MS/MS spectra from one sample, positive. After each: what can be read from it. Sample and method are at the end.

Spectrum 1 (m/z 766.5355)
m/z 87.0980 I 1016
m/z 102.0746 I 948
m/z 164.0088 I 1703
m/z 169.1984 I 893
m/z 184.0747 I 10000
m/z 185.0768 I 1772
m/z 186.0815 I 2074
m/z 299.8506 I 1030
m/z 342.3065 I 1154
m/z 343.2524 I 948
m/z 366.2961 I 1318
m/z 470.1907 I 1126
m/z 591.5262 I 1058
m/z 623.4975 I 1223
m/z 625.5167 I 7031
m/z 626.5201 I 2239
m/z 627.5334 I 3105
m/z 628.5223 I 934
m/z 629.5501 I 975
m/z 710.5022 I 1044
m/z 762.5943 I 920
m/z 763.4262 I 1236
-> Tentative composition C43H77NO8P+. Class: Glycerophospholipids. Eluted at 582 s.
Peak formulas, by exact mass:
  184.0747 C12H10NO+
  470.1907 C22H33NO8P+
  627.5334 C41H71O4+
  629.5501 C41H73O4+

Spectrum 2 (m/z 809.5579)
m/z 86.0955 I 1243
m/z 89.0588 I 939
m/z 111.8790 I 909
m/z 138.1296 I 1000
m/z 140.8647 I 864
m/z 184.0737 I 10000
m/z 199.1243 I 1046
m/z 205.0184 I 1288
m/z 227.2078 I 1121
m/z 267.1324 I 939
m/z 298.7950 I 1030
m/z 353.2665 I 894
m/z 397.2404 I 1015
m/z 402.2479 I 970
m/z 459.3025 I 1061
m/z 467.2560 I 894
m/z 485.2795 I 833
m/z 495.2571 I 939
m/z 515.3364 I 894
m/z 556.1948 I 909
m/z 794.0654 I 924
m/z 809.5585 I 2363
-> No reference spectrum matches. No formula scored well. Small ions: 89.0588 C4H9O2+, 86.0955 C5H12N+. Eluted at 502 s.

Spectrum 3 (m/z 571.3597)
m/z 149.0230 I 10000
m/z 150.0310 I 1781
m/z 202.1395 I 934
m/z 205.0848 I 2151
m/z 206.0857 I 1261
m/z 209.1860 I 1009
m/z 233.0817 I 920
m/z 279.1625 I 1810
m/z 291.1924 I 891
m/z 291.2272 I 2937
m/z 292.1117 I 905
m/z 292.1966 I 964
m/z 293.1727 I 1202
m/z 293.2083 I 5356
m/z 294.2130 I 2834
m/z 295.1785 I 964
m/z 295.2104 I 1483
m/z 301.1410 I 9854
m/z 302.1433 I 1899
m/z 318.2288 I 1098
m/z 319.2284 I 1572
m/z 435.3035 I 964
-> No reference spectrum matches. Tentative formulas, best first: C30H55N2O4S2+, score 0.11. Eluted at 451 s.

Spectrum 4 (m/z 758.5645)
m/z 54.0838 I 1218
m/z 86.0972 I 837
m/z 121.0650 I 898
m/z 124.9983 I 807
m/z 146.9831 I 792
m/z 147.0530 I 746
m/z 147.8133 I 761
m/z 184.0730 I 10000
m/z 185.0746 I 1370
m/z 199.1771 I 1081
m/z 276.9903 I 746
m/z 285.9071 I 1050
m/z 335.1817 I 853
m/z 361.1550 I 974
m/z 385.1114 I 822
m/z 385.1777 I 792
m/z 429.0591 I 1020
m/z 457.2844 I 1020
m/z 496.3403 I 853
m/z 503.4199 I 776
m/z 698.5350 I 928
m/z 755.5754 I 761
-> Likely the lipid PC 34:2 (C42H80NO8P, [M+H]+). Eluted at 760 s.
Peak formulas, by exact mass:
  86.0972 C5H12N+
  121.0650 C8H9O+
  146.9831 C4H4O4P+
  184.0730 C5H15NO4P+
  361.1550 C20H26O4P+
  496.3403 C24H51NO7P+
  503.4199 C29H60O4P+

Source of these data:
Source: Pseudomonas aeruginosa
Mass spectrometer: maXis
Strain: PACF08
Treatment: no bicarbonate (control)
Study: Bicarbonate and Pseudomonas 3D
Keywords: 3D Microbial culture
